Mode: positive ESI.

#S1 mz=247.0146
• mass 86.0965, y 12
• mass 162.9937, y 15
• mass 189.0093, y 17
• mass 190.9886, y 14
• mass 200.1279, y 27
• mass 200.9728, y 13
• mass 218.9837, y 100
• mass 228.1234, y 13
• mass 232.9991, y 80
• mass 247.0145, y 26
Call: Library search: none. Formula: undetermined. Mass differences fit C2H4 to 218.9837, C2H6O to 200.9728. Eluted at 19 s.

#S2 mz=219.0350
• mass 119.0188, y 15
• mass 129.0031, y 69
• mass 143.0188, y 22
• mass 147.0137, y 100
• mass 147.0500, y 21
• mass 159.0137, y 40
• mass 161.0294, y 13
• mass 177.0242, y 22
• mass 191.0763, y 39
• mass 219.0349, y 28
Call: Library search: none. Formula: undetermined. Mass differences fit C2H2O to 177.0242, C2H4O2 to 159.0137. Eluted at 20 s.

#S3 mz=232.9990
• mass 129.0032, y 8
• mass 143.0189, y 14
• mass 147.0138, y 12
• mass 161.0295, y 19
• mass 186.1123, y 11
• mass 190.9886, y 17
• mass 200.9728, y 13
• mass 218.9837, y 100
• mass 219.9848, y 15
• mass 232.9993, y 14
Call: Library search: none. Formula: undetermined. Mass differences fit CH4O to 200.9728, C2H2O to 190.9886. Eluted at 20 s.

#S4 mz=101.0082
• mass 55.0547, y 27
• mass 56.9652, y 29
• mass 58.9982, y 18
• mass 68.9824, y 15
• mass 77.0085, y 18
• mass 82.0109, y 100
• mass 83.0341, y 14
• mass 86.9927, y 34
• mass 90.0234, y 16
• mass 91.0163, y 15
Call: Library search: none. Formula: undetermined. Mass differences fit CH4O to 68.9824, C2H2O to 58.9982. Eluted at 20 s.

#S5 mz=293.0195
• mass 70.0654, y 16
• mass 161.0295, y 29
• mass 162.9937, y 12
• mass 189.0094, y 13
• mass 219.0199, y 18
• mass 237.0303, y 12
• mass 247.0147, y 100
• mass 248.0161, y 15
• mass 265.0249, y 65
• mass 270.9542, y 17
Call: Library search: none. Formula candidates: C10H8F3N2O3S+, score 0.61. Top candidate: [M+H]+ of C10H7F3N2O3S. If C10H8F3N2O3S+: fragments: 265.0249 C9H8F3N2O2S+, 247.0147 C9H6F3N2OS+, 237.0303 C8H8F3N2OS+, 219.0199 C8H6F3N2S+, 70.0654 C4H8N+. Mass differences fit CO to 265.0249, CH2O2 to 247.0147, C2H2O3 to 219.0199. Eluted at 20 s.

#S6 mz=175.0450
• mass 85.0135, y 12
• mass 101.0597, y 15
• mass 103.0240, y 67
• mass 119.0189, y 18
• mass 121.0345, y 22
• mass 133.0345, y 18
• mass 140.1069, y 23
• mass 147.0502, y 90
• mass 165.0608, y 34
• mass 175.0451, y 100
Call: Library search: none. Formula: undetermined. Mass differences fit CO to 147.0502, C2H2O to 133.0345. Eluted at 20 s.

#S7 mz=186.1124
• mass 82.0652, y 13, id C5H8N+ loss of C4H8O3
• mass 105.0032, y 8
• mass 114.0548, y 11, id C5H8NO2+ loss of C4H8O
• mass 116.0705, y 9, id C5H10NO2+ loss of C4H6O
• mass 119.0189, y 13
• mass 126.0549, y 18, id C6H8NO2+ loss of C3H8O
• mass 128.0705, y 100, id C6H10NO2+ loss of C3H6O
• mass 140.0705, y 8, id C7H10NO2+ loss of C2H6O
• mass 163.0177, y 10
• mass 181.0284, y 9
Call: Ion C9H16NO3+, likely [M+H]+ of C9H15NO3; structure open. Confidence 0.82. Eluted at 23 s.

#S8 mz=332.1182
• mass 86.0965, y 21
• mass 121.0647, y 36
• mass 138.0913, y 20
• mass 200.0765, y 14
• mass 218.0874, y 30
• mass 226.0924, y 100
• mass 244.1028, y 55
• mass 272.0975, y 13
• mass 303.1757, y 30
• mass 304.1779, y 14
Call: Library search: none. Formula candidates: C10H22NO11+, score 0.52. If C10H22NO11+: assigned ions: 272.0975 C8H18NO9+, 244.1028 C7H18NO8+, 226.0924 C7H16NO7+, 200.0765 C5H14NO7+, 138.0913 C8H12NO+, 121.0647 C8H9O+, 86.0965 C5H12N+. Mass differences fit C2H4O2 to 272.0975, C5H8O4 to 200.0765. Eluted at 25 s.

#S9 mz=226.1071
• mass 55.0547, y 26, id C4H7+ loss of C7H9NO4
• mass 87.0440, y 20, id C4H7O2+ loss of C7H9NO2
• mass 89.0597, y 24, id C4H9O2+ loss of C7H7NO2
• mass 101.0597, y 58, id C5H9O2+ loss of C6H7NO2
• mass 103.0389, y 19, id C4H7O3+ loss of C7H9NO
• mass 108.0443, y 45, id C6H6NO+ loss of C5H10O3
• mass 126.0549, y 100, id C6H8NO2+ loss of C5H8O2
• mass 163.0967, y 21
• mass 220.9813, y 40
• mass 226.1066, y 95, id C11H16NO4+ precursor
Call: Ion C11H16NO4+, likely [M+H]+ of C11H15NO4; structure open. Confidence 0.78. Eluted at 25 s.

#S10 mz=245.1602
• mass 70.0654, y 26, id C4H8N+ loss of C6H13N3O3
• mass 115.0866, y 16, id C5H11N2O+ loss of C5H10N2O2
• mass 116.0706, y 20, id C5H10NO2+ loss of C5H11N3O
• mass 144.1019, y 20, id C7H14NO2+ loss of C3H7N3O
• mass 158.0925, y 38, id C6H12N3O2+ loss of C4H9NO
• mass 170.0561, y 40
• mass 175.1190, y 30, id C6H15N4O2+ loss of C4H6O
• mass 186.1124, y 34, id C9H16NO3+ loss of CH5N3
• mass 228.1364, y 20
• mass 245.1618, y 100, id C10H21N4O3+ precursor
Call: [M+H]+ of C10H20N4O3; a weak lead is C4:0 N-Acyl Arginine, CCCC(=O)NC(CCCNC(=N)N)C(=O)O or something close to it. The candidate was generated in silico. Confidence 0.74. Eluted at 30 s.
Chance of each structure for C10H20N4O3 [M+H]+: 74% C4:0 N-Acyl Arginine, CCCC(=O)NC(CCCNC(=N)N)C(=O)O (in silico); 26% none of these

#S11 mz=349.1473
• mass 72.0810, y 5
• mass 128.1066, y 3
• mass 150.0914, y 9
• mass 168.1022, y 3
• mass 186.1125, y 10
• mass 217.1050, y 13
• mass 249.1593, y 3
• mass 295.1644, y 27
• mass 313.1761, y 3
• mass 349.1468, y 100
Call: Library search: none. Formula: undetermined. Mass differences fit C5H8O4 to 217.1050. Small ions: 150.0914 C9H12NO+, 72.0810 C4H10N+. Eluted at 32 s.

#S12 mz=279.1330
• mass 70.0654, y 24, id C4H8N+
• mass 116.0706, y 100, id C5H10NO2+ loss of C9H9NO2
• mass 136.0757, y 94, id C8H10NO+ loss of C6H9NO3
• mass 163.0278, y 12
• mass 207.0541, y 13
• mass 233.0695, y 34
• mass 234.1124, y 12, id C13H16NO3+ loss of CH3NO
• mass 251.0795, y 18
• mass 260.1490, y 11
• mass 279.1334, y 22, id C14H19N2O4+ precursor
Call: [M+H]+ of C14H18N2O4; probably tyrosyl-proline, NC(Cc1ccc(O)cc1)C(=O)N1CCCC1C(=O)O or a near isomer. Likely class: Carboxylic acids and derivatives. Confidence 0.75. Eluted at 35 s.
Chance of each structure for C14H18N2O4 [M+H]+: 75% tyrosyl-proline, NC(Cc1ccc(O)cc1)C(=O)N1CCCC1C(=O)O; 25% none of these

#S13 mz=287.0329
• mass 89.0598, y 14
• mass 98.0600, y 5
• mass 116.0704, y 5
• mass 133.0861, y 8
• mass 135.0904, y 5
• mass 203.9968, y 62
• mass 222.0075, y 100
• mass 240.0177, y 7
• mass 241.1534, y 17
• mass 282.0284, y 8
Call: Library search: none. Formula candidates: C10H11N2O6S+, score 0.42. Small ions: 98.0600 C5H8NO+, 89.0598 C4H9O2+. Eluted at 35 s.

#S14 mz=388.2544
• mass 87.0442, y 4
• mass 89.0597, y 100, id C4H9O2+
• mass 133.0859, y 69
• mass 177.1120, y 16, id C8H17O4+
• mass 239.1488, y 20, id C10H23O6+ loss of C6H15NO3
• mass 318.9044, y 8
• mass 336.9148, y 6
• mass 346.8994, y 15
• mass 364.9100, y 13
• mass 371.2265, y 15, id C16H35O9+ loss of NH3
Call: [M+NH4]+ of C16H34O9, probably Octaethylene glycol, OCCOCCOCCOCCOCCOCCOCCOCCO. Confidence 0.86. Eluted at 39 s.
Chance of each structure for C16H34O9 [M+NH4]+: 86% Octaethylene glycol, OCCOCCOCCOCCOCCOCCOCCOCCO; 14% none of these

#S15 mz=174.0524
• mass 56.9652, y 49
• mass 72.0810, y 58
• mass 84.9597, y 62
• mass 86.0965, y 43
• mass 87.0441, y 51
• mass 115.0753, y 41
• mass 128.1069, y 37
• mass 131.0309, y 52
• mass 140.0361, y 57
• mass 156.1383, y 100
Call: Ion formula C8H9NNaO2+; adduct and structure open. Another ion of the same compound would help confirm this. Much of the strong signal is not assigned to this ion. Eluted at 40 s.

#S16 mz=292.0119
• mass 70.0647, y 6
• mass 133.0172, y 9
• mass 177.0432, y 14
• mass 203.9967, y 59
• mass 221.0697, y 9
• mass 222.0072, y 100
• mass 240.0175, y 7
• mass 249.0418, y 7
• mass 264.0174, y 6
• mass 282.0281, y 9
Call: Reads as metal adduct ion. Confidence 0.63. Eluted at 41 s.

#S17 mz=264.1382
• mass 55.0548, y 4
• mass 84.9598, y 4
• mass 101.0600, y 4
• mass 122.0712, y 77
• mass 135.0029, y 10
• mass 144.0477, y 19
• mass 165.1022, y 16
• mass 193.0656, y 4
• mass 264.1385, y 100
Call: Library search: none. Formula: undetermined. Small ions: 101.0600 C5H9O2+, 55.0548 C4H7+. Eluted at 50 s.

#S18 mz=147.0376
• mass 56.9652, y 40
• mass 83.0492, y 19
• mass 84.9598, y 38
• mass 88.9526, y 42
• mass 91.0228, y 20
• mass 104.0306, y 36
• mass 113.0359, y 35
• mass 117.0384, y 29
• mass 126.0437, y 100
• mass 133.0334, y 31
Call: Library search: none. Formula: undetermined. Eluted at 51 s.

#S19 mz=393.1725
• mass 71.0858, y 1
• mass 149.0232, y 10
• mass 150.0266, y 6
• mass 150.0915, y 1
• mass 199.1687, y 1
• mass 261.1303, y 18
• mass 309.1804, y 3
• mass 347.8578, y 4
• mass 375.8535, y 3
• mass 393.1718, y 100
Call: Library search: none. Formula: undetermined. Mass differences fit C5H8O4 to 261.1303. Small ions: 150.0915 C9H12NO+, 71.0858 C5H11+. Eluted at 54 s.

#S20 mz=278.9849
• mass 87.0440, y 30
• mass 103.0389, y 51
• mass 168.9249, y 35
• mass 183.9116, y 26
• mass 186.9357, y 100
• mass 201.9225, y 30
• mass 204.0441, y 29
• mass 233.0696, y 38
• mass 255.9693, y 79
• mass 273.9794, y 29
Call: Likely iron adduct ion: FeC5H11N4O4S+. Confidence 0.77. Eluted at 59 s.

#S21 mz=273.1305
• mass 84.9597, y 10
• mass 114.0913, y 16
• mass 158.9277, y 4
• mass 176.9385, y 5
• mass 204.9331, y 7
• mass 214.9178, y 5
• mass 215.0891, y 100, id C8H16NaO5+ loss of C3H6O
• mass 232.9280, y 30
• mass 250.9383, y 17
• mass 273.1306, y 79, id C11H22NaO6+ precursor
Call: Ion formula probably C11H22NaO6+. Confidence 0.62. Eluted at 60 s.

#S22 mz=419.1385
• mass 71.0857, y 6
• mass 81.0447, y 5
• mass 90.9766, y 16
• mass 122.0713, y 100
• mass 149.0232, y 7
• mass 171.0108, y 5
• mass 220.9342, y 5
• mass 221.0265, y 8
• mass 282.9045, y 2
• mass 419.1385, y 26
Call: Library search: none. Formula: undetermined. Small ions: 122.0713 C6H8N3+, 81.0447 C4H5N2+, 71.0857 C5H11+. Eluted at 64 s.

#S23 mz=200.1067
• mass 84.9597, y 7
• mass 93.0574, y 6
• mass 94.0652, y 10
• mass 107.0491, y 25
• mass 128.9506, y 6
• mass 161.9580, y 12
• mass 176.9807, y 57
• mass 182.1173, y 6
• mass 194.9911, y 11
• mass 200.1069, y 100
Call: Ion formula probably C13H14NO+. Eluted at 66 s.

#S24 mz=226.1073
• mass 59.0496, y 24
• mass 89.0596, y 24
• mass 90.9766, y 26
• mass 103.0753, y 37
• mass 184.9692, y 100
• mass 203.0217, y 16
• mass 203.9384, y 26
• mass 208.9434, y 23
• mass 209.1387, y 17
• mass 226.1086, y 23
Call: Ion formula probably C11H16NO4+. Much of the strong signal is not assigned to this ion. Eluted at 68 s.

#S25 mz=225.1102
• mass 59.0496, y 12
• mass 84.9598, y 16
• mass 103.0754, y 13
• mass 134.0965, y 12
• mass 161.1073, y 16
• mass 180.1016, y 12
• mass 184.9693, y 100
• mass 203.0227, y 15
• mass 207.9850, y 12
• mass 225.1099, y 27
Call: Ion formula probably C10H18NaO4+. The call may need more than this one scan. Much of the strong signal is not assigned to this ion. Eluted at 70 s.

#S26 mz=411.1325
• mass 94.0651, y 21, id C6H8N+
• mass 108.0444, y 42, id C6H6NO+
• mass 124.0870, y 32, id C6H10N3+
• mass 204.0437, y 61
• mass 224.0920, y 14, id C11H14NO4+ loss of C6H9N3O2S
• mass 288.0534, y 15, id C11H14NO6S+ loss of C6H9N3
• mass 336.8640, y 15
• mass 354.8737, y 17
• mass 370.8823, y 38
• mass 411.1338, y 100, id C17H23N4O6S+ precursor
Call: Ion C17H23N4O6S+, likely [M+H]+ of C17H22N4O6S; structure open. Confidence 0.89. Eluted at 74 s.
Chance of each structure for C17H22N4O6S [M+H]+: 20% Cc1cc(C)nc(NS(=O)(=O)c2ccc(NC3OCC(O)C(O)C3O)cc2)n1 (in silico); 80% none of these

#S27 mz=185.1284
• mass 55.0547, y 11, id C4H7+ loss of C5H10N2O2
• mass 83.0856, y 27, id C6H11+ loss of C3H6N2O2
• mass 84.0444, y 16, id C4H6NO+ loss of C5H11NO
• mass 84.9598, y 73
• mass 102.9702, y 16
• mass 126.0550, y 41, id C6H8NO2+ loss of C3H9N
• mass 126.0913, y 100, id C7H12NO+ loss of C2H5NO
• mass 138.1024, y 18
• mass 143.9968, y 14
• mass 185.1281, y 23, id C9H17N2O2+ precursor
Call: Ion formula probably C9H17N2O2+. Another ion of the same compound would help confirm this. Confidence 0.90. Eluted at 84 s.

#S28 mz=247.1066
• mass 84.9599, y 27
• mass 156.0809, y 100, id C11H10N+ loss of C2H5NO3
• mass 161.0649, y 16
• mass 174.0913, y 16, id C11H12NO+ loss of C2H3NO2
• mass 188.0711, y 15, id C11H10NO2+ loss of C2H5NO
• mass 201.0067, y 24
• mass 219.0177, y 21
• mass 230.0814, y 25, id C13H12NO3+ loss of NH3
• mass 230.9309, y 16
• mass 247.1086, y 17, id C13H15N2O3+ precursor
Call: Ion C13H15N2O3+, likely [M+H]+ of C13H14N2O3; structure open. A better scan would help confirm this. Confidence 0.73. Eluted at 87 s.
Chance of each structure for C13H14N2O3 [M+H]+: 15% 2-[[1-(1H-indol-3-yl)-1-oxopropan-2-yl]amino]acetic acid, CC(NCC(=O)O)C(=O)c1c[nH]c2ccccc12; 11% 2-[[2-(1H-indol-3-yl)-2-oxoethyl]amino]propanoic acid, CC(NCC(=O)c1c[nH]c2ccccc12)C(=O)O; 74% none of these

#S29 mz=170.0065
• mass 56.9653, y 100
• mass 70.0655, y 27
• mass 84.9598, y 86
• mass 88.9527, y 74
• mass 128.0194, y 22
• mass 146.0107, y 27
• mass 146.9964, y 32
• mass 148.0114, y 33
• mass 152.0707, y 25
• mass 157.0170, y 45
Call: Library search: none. Formula: undetermined. Eluted at 88 s.

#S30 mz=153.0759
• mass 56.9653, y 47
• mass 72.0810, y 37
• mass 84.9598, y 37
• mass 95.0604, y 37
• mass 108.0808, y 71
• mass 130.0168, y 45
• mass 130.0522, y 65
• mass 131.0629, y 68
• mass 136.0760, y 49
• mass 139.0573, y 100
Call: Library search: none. Formula: undetermined. Small ions: 95.0604 C5H7N2+. Eluted at 92 s.

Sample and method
Sample origin: Homo sapiens
MS platform: Q Exactive
Study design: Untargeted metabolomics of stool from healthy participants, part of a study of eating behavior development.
Clinical group: healthy
Material: stool
Extract: ethanol-water (9:1)
Method: C18 RP-UHPLC, Q Exactive, positive mode
Data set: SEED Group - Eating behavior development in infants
Keywords: Metabolomics
